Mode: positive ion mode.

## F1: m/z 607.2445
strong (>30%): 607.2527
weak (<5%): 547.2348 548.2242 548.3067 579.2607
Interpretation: Best ion formula, uncertain: C32H40NaO10+. A better scan would help confirm this. Retention 1149 s.
Peak assignments: 607.2527 = C32H40NaO10+ (precursor); 579.2607 = C31H40NaO9+ loss of CO

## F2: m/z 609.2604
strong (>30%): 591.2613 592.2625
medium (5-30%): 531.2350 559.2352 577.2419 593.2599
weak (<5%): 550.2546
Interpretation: Best ion formula, uncertain: C32H42NaO10+. A better scan would help confirm this. Retention 1239 s.
Peak assignments: 591.2613 = C32H40NaO9+ loss of H2O; 577.2419 = C31H38NaO9+ loss of CH4O

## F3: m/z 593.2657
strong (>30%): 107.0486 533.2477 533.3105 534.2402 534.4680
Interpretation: Best ion formula, uncertain: C32H42NaO9+. A better scan would help confirm this. Retention 1295 s.

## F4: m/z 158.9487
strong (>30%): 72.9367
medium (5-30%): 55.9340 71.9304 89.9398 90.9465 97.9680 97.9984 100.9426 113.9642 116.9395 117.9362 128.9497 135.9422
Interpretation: Reads as inorganic or metal-containing ion. Retention 1668 s.

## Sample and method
Organism or sample type: Eremophila maculata
Acquired on: micrOTOF-Q II
This injection: setting: eremean; phylogenetic clade: h; material: leaf extract
Study: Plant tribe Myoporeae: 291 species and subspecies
